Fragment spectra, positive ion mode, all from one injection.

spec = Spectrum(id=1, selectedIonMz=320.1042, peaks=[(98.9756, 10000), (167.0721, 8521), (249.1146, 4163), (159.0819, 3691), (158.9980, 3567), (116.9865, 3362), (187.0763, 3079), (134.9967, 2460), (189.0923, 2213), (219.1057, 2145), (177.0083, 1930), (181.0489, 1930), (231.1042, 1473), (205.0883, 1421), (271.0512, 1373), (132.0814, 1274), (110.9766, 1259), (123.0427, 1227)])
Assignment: Fragments with one fitting formula: 132.0814 C9H10N+. Ranked ion formulas (unconfirmed): C10H23KN3O4S+ (100% of fragment height). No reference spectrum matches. It comes off at 187 s.

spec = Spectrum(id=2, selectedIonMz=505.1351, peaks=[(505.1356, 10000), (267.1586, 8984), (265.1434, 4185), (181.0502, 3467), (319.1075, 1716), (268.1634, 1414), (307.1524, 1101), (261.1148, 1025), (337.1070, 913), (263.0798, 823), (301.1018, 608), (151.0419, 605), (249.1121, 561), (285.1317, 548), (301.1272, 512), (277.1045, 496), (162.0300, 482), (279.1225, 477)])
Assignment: Ion formula probably C22H26NaO12+. This scan alone may not settle the call. (p = 0.71). It comes off at 198 s.
Candidates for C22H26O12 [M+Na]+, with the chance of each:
  4-Hydroxy-2-methoxyphenol 1-O-(6-O-syringoyl)glucoside, COc1cc(O)ccc1OC1OC(COC(=O)c2cc(OC)c(O)c(OC)c2)C(O)C(O)C1O: 0.07
  COc1cc(OC2OC(COC(=O)c3cc(OC)c(O)c(OC)c3)C(O)C(O)C2O)ccc1O: 0.06
  none of these: 0.87
Annotated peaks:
  181.0502 = C9H9O4+
  261.1148 = C15H17O4+
  301.1018 = C15H18NaO5+
  505.1356 = precursor

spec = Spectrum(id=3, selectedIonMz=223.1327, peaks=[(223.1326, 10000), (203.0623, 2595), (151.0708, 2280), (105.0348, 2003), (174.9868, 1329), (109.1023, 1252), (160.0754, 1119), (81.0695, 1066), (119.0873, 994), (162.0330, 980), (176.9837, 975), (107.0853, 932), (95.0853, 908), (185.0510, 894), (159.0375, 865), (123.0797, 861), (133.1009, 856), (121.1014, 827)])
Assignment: Ion formula probably C13H19O3+. This scan alone may not settle the call. It comes off at 202 s.

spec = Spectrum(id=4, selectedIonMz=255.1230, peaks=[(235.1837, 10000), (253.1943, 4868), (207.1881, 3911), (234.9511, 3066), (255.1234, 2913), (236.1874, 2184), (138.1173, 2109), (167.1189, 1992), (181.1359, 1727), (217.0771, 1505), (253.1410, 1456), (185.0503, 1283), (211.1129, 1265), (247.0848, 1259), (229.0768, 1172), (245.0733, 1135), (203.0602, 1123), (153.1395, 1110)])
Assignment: Ion formula C13H19O5+; adduct and structure open. This scan alone may not settle the call. Much of the strong signal is not assigned to this ion. It comes off at 207 s.

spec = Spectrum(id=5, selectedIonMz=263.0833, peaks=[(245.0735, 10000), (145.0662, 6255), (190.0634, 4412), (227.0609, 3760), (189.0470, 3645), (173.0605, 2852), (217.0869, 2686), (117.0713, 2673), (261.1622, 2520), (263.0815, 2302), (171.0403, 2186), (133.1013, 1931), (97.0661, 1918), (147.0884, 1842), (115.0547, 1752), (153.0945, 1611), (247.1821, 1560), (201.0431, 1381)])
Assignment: Losses from the precursor: H2O to 245.0735, 2 H2O to 227.0609. Ranked ion formulas (unconfirmed): C14H16O3P+ (68% of fragment height); C16H11N2O2+ (63% of fragment height). Under C14H16O3P+: fragments: 133.1013 C10H13+, 117.0713 C9H9+, 115.0547 C9H7+. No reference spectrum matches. It comes off at 209 s.

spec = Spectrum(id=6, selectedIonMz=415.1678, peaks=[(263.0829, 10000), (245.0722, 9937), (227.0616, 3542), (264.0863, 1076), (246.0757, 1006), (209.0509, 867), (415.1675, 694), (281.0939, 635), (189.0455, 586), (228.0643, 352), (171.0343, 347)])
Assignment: Ranked ion formulas (unconfirmed): C22H27N2O4S+ (100% of fragment height). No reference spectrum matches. It comes off at 210 s.

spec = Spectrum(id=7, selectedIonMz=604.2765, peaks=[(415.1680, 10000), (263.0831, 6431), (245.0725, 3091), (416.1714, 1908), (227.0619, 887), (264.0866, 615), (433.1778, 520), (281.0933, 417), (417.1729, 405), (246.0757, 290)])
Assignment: Ranked ion formulas (unconfirmed): C31H42NO11+ (100% of fragment height). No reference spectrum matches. It comes off at 212 s.

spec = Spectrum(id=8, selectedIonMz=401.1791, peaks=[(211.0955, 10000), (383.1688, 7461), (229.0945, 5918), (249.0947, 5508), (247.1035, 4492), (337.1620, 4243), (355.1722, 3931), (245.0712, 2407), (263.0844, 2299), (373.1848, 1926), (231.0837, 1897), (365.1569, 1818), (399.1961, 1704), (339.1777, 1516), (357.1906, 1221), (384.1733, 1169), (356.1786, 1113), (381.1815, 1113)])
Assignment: Ion formula probably C17H30NaO9+. This scan alone may not settle the call. (p = 0.67). It comes off at 213 s.
Annotated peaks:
  229.0945 = C7H17O8+
  231.0837 = C8H16NaO6+
  337.1620 = C16H26NaO6+
  339.1777 = C16H28NaO6+
  355.1722 = C16H28NaO7+
  357.1906 = C16H30NaO7+
  373.1848 = C16H30NaO8+
  383.1688 = C17H28NaO8+

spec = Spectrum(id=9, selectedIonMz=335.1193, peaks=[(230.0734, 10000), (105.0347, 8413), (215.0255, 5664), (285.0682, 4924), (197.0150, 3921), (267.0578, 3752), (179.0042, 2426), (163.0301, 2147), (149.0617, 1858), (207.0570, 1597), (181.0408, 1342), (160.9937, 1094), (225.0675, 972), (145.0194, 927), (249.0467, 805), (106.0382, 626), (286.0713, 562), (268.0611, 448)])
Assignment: Losses from the precursor: C5H8 to 267.0578. Ranked ion formulas (unconfirmed): C15H19N4O3S+ (97% of fragment height). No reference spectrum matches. It comes off at 222 s.

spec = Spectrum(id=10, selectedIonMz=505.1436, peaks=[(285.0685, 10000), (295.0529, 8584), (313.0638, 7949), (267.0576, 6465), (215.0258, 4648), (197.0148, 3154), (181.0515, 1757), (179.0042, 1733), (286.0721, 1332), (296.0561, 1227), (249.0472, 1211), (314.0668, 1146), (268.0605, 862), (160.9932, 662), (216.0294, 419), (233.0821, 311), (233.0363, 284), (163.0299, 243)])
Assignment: Likely iron adduct ion: FeC17H34N2O10Na+. (p = 0.68). It comes off at 223 s.

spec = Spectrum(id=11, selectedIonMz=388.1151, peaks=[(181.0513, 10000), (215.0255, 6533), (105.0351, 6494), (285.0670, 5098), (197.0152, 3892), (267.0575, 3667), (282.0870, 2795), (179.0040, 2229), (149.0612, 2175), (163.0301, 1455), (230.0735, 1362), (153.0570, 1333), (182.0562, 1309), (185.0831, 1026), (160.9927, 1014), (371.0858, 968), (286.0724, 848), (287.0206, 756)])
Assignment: Ranked ion formulas (unconfirmed): C19H22N3O2S2+ (100% of fragment height). Top candidate: [M+H]+ of C19H21N3O2S2. Under C19H22N3O2S2+: fragment formulas: 371.0858 C19H19N2O2S2+, 287.0206 C15H11O2S2+, 285.0670 C15H13N2O2S+, 267.0575 C15H11N2OS+, 230.0735 C12H12N3S+, 215.0255 C11H7N2OS+, 149.0612 C9H9O2+. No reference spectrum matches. It comes off at 223 s.

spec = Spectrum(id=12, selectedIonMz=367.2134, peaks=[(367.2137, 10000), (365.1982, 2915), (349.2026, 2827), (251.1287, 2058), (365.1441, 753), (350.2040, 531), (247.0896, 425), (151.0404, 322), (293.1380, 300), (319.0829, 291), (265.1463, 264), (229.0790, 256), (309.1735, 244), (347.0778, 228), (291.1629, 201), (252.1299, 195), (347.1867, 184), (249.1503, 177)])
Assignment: Ion formula probably C18H32NaO6+. This scan alone may not settle the call. It comes off at 227 s.

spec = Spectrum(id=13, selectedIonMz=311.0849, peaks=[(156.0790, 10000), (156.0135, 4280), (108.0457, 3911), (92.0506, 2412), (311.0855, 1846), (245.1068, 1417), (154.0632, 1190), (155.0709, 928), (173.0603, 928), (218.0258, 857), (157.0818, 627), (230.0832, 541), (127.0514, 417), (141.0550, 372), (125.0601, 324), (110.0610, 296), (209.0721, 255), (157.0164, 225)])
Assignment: Tentatively Sulfadimethoxine, COc1cc(NS(=O)(=O)c2ccc(N)cc2)nc(OC)n1 or a related isomer (C12H14N4O4S, [M+H]+). Another ion of the same compound would help confirm this. (p = 0.56). It comes off at 232 s.
Annotated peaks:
  92.0506 = C6H6N+
  108.0457 = C6H6NO+
  127.0514 = C5H7N2O2+
  155.0709 = C8H11O3+
  156.0135 = C6H6NO2S+

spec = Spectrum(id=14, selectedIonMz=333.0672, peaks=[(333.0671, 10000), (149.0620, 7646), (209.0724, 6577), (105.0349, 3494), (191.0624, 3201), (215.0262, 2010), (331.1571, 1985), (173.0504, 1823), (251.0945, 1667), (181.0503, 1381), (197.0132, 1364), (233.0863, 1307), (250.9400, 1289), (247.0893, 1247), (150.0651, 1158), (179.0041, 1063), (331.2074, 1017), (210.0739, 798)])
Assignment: Tentatively Sulfadimethoxine, COc1cc(NS(=O)(=O)c2ccc(N)cc2)nc(OC)n1 or a related isomer (C12H14N4O4S, [M+Na]+). This scan alone may not settle the call. (p = 0.66). It comes off at 232 s.
Candidates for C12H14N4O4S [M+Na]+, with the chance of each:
  Sulfadimethoxine, COc1cc(NS(=O)(=O)c2ccc(N)cc2)nc(OC)n1: 0.23
  none of these: 0.77
Annotated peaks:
  105.0349 = C7H5O+
  173.0504 = C5H9N4OS+
  333.0671 = precursor

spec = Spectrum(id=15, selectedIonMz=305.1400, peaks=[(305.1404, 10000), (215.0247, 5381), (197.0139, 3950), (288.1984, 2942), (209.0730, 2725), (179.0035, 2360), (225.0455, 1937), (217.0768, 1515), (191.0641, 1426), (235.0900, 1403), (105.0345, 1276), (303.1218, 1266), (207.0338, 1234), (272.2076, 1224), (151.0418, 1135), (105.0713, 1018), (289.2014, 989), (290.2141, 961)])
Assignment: No confident formula. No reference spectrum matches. It comes off at 233 s.

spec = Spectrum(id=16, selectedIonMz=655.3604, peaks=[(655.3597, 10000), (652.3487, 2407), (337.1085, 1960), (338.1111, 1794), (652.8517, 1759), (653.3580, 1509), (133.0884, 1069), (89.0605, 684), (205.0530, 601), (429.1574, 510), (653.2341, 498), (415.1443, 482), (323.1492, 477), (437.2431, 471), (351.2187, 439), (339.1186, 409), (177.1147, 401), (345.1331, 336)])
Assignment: Fragments with one fitting formula: 89.0605 C4H9O2+. Often a marker: 89.0605 (polyethylene glycol unit); isomers are possible. No confident formula. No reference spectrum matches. It comes off at 234 s.

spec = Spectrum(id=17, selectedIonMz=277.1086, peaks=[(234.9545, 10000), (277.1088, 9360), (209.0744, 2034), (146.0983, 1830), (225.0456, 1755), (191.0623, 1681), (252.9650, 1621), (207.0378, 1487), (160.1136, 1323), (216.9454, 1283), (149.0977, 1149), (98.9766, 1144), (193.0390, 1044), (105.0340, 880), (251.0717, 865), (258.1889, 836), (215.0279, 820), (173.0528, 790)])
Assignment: Reads as inorganic or metal-containing ion. This scan alone may not settle the call. (p = 0.60). It comes off at 235 s.

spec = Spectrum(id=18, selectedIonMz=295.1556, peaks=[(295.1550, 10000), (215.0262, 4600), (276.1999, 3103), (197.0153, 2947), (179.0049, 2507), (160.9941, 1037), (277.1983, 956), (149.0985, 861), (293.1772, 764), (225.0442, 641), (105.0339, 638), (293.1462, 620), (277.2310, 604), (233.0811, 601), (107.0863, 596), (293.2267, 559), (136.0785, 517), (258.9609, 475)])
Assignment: Losses from the precursor: C6H10O4 to 149.0985. Fragments with one fitting formula: 107.0863 C8H11+. No confident formula. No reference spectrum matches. It comes off at 236 s.

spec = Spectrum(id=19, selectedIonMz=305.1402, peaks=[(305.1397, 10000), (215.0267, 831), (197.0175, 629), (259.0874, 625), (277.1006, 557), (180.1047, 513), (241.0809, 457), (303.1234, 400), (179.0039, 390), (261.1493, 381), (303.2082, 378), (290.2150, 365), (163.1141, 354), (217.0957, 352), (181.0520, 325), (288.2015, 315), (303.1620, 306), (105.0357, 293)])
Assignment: Losses from the precursor: CO2 to 261.1493. No confident formula. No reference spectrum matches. It comes off at 236 s.

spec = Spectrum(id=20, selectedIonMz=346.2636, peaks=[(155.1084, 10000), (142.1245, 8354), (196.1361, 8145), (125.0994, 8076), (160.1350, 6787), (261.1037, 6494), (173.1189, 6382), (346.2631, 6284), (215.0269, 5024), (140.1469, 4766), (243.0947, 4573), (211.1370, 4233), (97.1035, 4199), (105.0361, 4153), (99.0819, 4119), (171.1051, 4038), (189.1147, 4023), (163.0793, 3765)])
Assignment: Ion formula probably C18H36NO5+. This scan alone may not settle the call. It comes off at 242 s.

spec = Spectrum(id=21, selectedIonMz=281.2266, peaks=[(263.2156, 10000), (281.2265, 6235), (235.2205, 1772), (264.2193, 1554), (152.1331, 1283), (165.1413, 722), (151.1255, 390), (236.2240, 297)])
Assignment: Losses from the precursor: H2O to 263.2156, CH2O2 to 235.2205. No confident formula. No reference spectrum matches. It comes off at 245 s.

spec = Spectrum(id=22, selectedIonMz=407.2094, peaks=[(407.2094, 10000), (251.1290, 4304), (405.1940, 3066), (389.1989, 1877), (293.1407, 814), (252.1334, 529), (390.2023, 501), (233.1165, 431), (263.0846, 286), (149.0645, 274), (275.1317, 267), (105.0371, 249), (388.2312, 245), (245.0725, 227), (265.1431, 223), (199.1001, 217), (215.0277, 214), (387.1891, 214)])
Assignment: Ion formula probably C20H32NaO7+. This scan alone may not settle the call. It comes off at 245 s.

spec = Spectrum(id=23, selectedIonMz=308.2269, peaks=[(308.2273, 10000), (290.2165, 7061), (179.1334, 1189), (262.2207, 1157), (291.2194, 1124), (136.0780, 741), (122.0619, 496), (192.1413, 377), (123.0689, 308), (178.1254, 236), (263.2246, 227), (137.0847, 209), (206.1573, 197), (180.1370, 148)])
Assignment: Losses from the precursor: H2O to 290.2165, CH2O2 to 262.2207. No confident formula. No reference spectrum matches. It comes off at 253 s.

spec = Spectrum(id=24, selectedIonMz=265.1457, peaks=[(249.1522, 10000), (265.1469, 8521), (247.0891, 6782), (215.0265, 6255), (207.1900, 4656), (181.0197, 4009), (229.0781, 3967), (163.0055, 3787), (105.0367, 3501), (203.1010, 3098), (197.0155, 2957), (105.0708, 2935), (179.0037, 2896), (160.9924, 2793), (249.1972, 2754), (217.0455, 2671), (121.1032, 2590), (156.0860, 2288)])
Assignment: Ion formula probably C15H21O4+. This scan alone may not settle the call. Much of the strong signal is not assigned to this ion. It comes off at 255 s.

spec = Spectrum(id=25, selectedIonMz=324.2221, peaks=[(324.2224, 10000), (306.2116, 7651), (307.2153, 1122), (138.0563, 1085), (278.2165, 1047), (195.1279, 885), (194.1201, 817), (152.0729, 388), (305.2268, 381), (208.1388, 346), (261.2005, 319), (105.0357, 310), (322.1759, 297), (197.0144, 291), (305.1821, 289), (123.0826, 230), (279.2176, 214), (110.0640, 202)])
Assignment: Losses from the precursor: H2O to 306.2116, CH2O2 to 278.2165. Ranked ion formulas (unconfirmed): C15H34NO4S+ (60% of fragment height). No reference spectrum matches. It comes off at 255 s.

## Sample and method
Sample origin: Homo sapiens
Acquired on: impact
Material: Urine
Method: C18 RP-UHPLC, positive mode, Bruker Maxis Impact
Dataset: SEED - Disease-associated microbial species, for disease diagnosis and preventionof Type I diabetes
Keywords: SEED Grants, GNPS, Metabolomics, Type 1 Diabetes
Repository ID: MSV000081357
